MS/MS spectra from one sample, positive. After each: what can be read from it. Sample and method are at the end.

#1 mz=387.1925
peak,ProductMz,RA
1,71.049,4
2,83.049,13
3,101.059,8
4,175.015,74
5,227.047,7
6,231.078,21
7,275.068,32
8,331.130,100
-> Tentative formulas, best first: C19H32O6P+ (98% of fragment height); C24H28NaO3+ (95% of fragment height). The first would be C19H31O6P as [M+H]+. If C19H32O6P+: fragments: 331.130 C15H24O6P+, 275.068 C11H16O6P+, 231.078 C10H16O4P+, 227.047 C10H12O4P+, 175.015 C6H8O4P+, 101.059 C5H9O2+, 83.049 C5H7O+, 71.049 C4H7O+. Neutral losses: C4H8 to 331.130. Observed at 16.1 min.

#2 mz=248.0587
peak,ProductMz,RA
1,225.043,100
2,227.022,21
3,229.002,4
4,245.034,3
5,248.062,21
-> Likely siloxane background ion. Confidence 0.95. Observed at 17.4 min.

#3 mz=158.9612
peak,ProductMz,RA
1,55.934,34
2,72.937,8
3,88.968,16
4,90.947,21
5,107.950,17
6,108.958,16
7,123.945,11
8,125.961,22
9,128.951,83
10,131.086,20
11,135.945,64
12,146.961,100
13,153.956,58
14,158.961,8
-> Likely inorganic or metal-containing ion. Confidence 0.80. Observed at 16.0 min.

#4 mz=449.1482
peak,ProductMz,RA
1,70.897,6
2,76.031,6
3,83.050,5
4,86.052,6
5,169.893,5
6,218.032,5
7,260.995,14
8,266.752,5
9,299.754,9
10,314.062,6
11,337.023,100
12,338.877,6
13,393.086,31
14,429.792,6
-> Neutral losses: C4H8 to 393.086. Low-mass fragments fit 83.050 C5H7O+. Observed at 18.1 min.

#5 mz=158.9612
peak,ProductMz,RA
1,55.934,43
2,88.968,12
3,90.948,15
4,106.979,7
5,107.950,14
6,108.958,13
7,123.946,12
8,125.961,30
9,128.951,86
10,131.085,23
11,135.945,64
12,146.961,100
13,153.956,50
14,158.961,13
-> Likely inorganic or metal-containing ion. Confidence 0.80. Observed at 14.2 min.

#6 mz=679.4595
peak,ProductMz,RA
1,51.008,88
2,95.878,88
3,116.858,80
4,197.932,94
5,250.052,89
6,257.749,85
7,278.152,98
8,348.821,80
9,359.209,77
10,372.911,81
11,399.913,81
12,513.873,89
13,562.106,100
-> Tentative composition C33H68NaO12+. This ion alone may not settle the call. Observed at 16.5 min.

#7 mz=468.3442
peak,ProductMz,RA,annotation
1,86.096,11,C5H12N+
2,104.107,100,C5H14NO+
3,124.999,8,C2H6O4P+
4,184.073,24,C5H15NO4P+
5,274.232,3,
6,468.350,5,
-> Likely the lipid LPC O-15:0 (C23H50NO6P, [M+H]+). Confidence 0.82. Observed at 17.9 min.

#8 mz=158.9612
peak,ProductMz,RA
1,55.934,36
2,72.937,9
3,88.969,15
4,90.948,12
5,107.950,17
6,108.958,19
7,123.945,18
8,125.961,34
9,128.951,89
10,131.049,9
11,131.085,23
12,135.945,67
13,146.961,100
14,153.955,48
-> Likely inorganic or metal-containing ion. Confidence 0.80. Observed at 14.1 min.

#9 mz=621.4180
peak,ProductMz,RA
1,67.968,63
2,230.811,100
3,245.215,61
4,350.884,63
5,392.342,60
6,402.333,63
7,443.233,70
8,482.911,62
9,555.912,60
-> Ion formula C30H62NaO11+; adduct and structure open. This ion alone may not settle the call. Observed at 15.4 min.

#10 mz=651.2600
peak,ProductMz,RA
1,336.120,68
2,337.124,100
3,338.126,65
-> Tentative formulas, best first: C27H43N2O16+ (96% of fragment height). Observed at 15.7 min.

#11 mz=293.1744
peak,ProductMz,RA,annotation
1,111.043,7,C6H7O2+ loss of C11H18O2
2,149.095,7,C10H13O+ loss of C7H12O3
3,153.054,17,C8H9O3+ loss of C9H16O
4,167.105,7,
5,181.049,37,C9H9O4+ loss of C8H16
6,191.105,17,C12H15O2+ loss of C5H10O2
7,195.101,7,C11H15O3+ loss of C6H10O
8,209.117,100,C12H17O3+ loss of C5H8O
9,219.101,15,C13H15O3+ loss of C4H10O
10,237.007,6,
11,237.112,94,C13H17O4+ loss of C4H8
12,255.052,5,
13,265.179,10,C16H25O3+ loss of CO
14,267.089,6,
-> Likely formula C17H24O4 ([M+H]+, ion C17H25O4+). Confidence 0.81. Observed at 15.0 min.

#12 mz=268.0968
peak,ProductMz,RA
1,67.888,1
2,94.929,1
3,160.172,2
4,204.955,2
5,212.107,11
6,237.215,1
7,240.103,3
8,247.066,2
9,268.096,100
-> Ion formula C16H14NO3+; adduct and structure open. Observed at 16.2 min.

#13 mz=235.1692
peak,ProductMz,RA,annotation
1,57.069,2,C4H9+ loss of C11H14O2
2,64.034,1,
3,133.101,1,C10H13+ loss of C5H10O2
4,149.022,1,
5,151.075,2,C9H11O2+ loss of C6H12
6,175.111,1,C12H15O+ loss of C3H8O
7,179.107,21,C11H15O2+ loss of C4H8
8,189.090,2,
9,189.126,1,
10,193.122,1,C12H17O2+ loss of C3H6
11,200.170,1,
12,217.122,1,
13,221.980,1,
14,235.169,100,C15H23O2+ (precursor)
-> Likely formula C15H22O2 ([M+H]+, ion C15H23O2+). Confidence 0.83. Observed at 18.7 min.

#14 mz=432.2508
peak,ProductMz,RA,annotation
1,175.015,13,C6H8O4P+
2,231.078,9,C10H16O4P+
3,275.068,12,C11H16O6P+ loss of C10H23N
4,331.130,100,C15H24O6P+ loss of C6H15N
5,387.193,7,C19H32O6P+ loss of C2H7N
-> Tentative composition C21H39NO6P+. This ion alone may not settle the call. Confidence 0.66. Observed at 16.1 min.

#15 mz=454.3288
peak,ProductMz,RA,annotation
1,86.096,12,C5H12N+
2,104.107,100,C5H14NO+
3,125.000,11,C2H6O4P+
4,184.073,31,C5H15NO4P+
5,454.326,4,C22H49NO6P+ (precursor)
-> Likely the lipid LPC O-14:0 (C22H48NO6P, [M+H]+). Confidence 0.81. Observed at 17.2 min.

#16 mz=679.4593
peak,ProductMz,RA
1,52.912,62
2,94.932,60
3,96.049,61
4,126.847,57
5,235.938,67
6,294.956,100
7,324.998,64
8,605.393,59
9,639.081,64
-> Ion formula C33H68NaO12+; adduct and structure open. This ion alone may not settle the call. Observed at 16.6 min.

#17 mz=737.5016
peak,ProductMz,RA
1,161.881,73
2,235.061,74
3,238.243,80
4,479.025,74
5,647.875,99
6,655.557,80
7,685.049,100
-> Tentative composition C36H74NaO13+. This ion alone may not settle the call. Observed at 17.7 min.

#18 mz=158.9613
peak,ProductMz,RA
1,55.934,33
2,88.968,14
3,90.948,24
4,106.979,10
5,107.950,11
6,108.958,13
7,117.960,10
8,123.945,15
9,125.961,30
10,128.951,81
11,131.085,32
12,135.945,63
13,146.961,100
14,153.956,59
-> Likely inorganic or metal-containing ion. Confidence 0.80. Observed at 16.3 min.

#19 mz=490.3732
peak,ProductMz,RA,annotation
1,86.097,3,
2,104.107,100,C5H14NO+
3,132.102,26,C6H14NO2+
4,490.373,41,C26H52NO7+ (precursor)
-> [M+H]+ of C26H51NO7; probably LDGCC 16:0, CCCCCCCCCCCCCCCC(=O)OCC(O)COC(OCC[N+](C)(C)C)C(=O)[O-] or a near isomer. Confidence 0.83. Observed at 17.8 min.
Structure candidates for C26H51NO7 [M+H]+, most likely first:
  LDGCC 16:0, CCCCCCCCCCCCCCCC(=O)OCC(O)COC(OCC[N+](C)(C)C)C(=O)[O-] 0.83
  not listed 0.17

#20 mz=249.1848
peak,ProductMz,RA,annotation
1,137.060,7,C8H9O2+ loss of C8H16
2,161.096,4,C11H13O+ loss of C5H12O
3,175.112,3,
4,190.086,10,
5,193.122,89,C12H17O2+ (piece *c1cc(C(C)=O)cc(C(C)(C)C)c1O)
6,203.107,3,
7,204.102,11,
8,249.185,100,C16H25O2+ (precursor)
-> Likely 3',5'-Bis(tert-butyl)-4'-hydroxyacetophenone, CC(=O)c1cc(C(C)(C)C)c(O)c(C(C)(C)C)c1 (C16H24O2, [M+H]+). A better scan would help confirm this. Confidence 0.71. Observed at 18.5 min.
Structure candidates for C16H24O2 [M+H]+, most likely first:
  3',5'-Bis(tert-butyl)-4'-hydroxyacetophenone, CC(=O)c1cc(C(C)(C)C)c(O)c(C(C)(C)C)c1 0.71
  1-(3,5-ditert-butyl-2-hydroxyphenyl)ethanone, CC(=O)c1cc(C(C)(C)C)cc(C(C)(C)C)c1O 0.03
  7-tert-butyl-2,2,8-trimethyl-3,4-dihydrochromen-6-ol, Cc1c2c(cc(O)c1C(C)(C)C)CCC(C)(C)O2 0.03
  not listed 0.23

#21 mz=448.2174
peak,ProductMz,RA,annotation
1,69.033,100,C4H5O+
2,87.044,7,C4H7O2+
3,92.040,4,
4,126.973,4,
5,155.070,32,C8H11O3+
6,187.785,4,
7,204.122,4,C9H18NO4+
8,223.173,4,
9,317.040,4,
10,351.217,4,
11,395.170,5,C20H27O8+ loss of 2 H2O + NH3
-> Likely formula C20H30O10 ([M+NH4]+, ion C20H34NO10+). Confidence 0.71. Observed at 16.2 min.

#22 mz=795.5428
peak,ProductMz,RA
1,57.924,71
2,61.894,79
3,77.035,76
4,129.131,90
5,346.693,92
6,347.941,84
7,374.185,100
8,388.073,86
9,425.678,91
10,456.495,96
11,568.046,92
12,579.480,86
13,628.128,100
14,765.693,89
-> Tentative composition C39H80NaO14+. This ion alone may not settle the call. Observed at 18.4 min.

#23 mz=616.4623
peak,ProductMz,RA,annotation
1,57.033,5,C3H5O+
2,59.049,100,C3H7O+
3,115.075,6,C6H11O2+
4,117.091,60,C6H13O2+
5,127.082,3,
6,131.062,3,
7,175.133,11,C9H19O3+
8,241.906,3,
9,260.131,3,
10,338.886,3,
-> Likely PPG (10), CC(O)COC(C)COC(C)COC(C)COC(C)COC(C)COC(C)COC(C)COC(C)COC(C)CO (C30H62O11, [M+NH4]+). Confidence 0.80. Observed at 15.5 min.
Structure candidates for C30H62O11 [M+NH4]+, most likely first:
  PPG (10), CC(O)COC(C)COC(C)COC(C)COC(C)COC(C)COC(C)COC(C)COC(C)COC(C)CO 0.80
  CC(O)COC(C)COC(C)COC(C)COC(C)COCC(C)OCC(C)OCC(C)OCC(C)OCC(C)O 0.06
  not listed 0.14

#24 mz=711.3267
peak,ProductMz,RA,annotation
1,107.049,10,C7H7O+
2,130.051,9,C5H8NO3+
3,135.080,100,C9H11O+
4,145.101,7,C11H13+
5,156.066,9,C7H10NO3+
6,158.799,7,
7,161.097,11,C11H13O+
8,173.096,35,C12H13O+
9,234.113,83,C13H16NO3+
10,246.113,9,C14H16NO3+
11,250.108,4,C13H16NO4+
12,290.138,18,C16H20NO4+
13,384.187,8,
14,483.228,7,C30H31N2O4+
-> Tentative composition C41H47N2O9+. Confidence 0.71. Observed at 17.6 min.

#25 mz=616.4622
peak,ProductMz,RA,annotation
1,59.049,100,C3H7O+
2,99.080,6,C6H11O+
3,115.075,11,C6H11O2+
4,117.091,44,C6H13O2+
5,126.088,4,
6,152.018,3,
7,175.132,7,C9H19O3+
8,481.878,4,
9,510.826,3,
-> Likely PPG (10), CC(O)COC(C)COC(C)COC(C)COC(C)COC(C)COC(C)COC(C)COC(C)COC(C)CO (C30H62O11, [M+NH4]+). Confidence 0.79. Observed at 15.5 min.
Structure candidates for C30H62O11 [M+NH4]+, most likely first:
  PPG (10), CC(O)COC(C)COC(C)COC(C)COC(C)COC(C)COC(C)COC(C)COC(C)COC(C)CO 0.79
  CC(O)COC(C)COC(C)COC(C)COC(C)COCC(C)OCC(C)OCC(C)OCC(C)OCC(C)O 0.06
  not listed 0.15

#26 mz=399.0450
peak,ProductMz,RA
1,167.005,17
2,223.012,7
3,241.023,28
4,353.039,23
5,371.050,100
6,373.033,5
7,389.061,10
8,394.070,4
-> Tentative formulas, best first: C14H17NaO10P+ (74% of fragment height); C10H15N4O11S+ (70% of fragment height). The first would be C14H17O10P as [M+Na]+. If C14H17NaO10P+: peaks explained: 371.050 C13H17NaO9P+, 353.039 C13H15NaO8P+, 241.023 C8H11NaO5P+, 223.012 C8H9NaO4P+. Neutral losses: CO to 371.050, CH2O2 to 353.039. Observed at 17.4 min.

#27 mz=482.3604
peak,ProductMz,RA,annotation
1,86.096,12,C5H12N+
2,104.107,100,C5H14NO+
3,125.000,10,C2H6O4P+
4,184.073,40,C5H15NO4P+
-> Likely the lipid LPC O-16:0 (C24H52NO6P, [M+H]+). Confidence 0.84. Observed at 18.5 min.

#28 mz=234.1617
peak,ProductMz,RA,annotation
1,83.085,38,C6H11+ loss of C6H14ClNO
2,95.085,11,C7H11+ loss of C5H14ClNO
3,97.064,12,C6H9O+ loss of C6H16ClN
4,97.101,32,C7H13+ loss of C5H12ClNO
5,100.075,16,C5H10NO+ loss of C7H15Cl
6,107.085,14,C8H11+ loss of C4H14ClNO
7,111.080,15,C7H11O+ loss of C5H14ClN
8,114.091,18,C6H12NO+ loss of C6H13Cl
9,121.101,13,C9H13+ loss of C3H12ClNO
10,125.096,12,C8H13O+ loss of C4H12ClN
11,163.148,42,
12,181.158,17,
13,198.185,26,C12H24NO+ loss of HCl
14,234.162,100,C12H25ClNO+ (precursor)
-> Tentative composition C12H25ClNO+. Confidence 0.79. Observed at 16.8 min.

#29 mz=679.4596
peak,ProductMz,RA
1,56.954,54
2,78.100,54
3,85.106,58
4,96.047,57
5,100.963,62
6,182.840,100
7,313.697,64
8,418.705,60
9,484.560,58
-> Ion formula C33H68NaO12+; adduct and structure open. This ion alone may not settle the call. Observed at 16.6 min.

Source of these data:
Mass spectrometer: Q Exactive
Run type: blank
Dataset: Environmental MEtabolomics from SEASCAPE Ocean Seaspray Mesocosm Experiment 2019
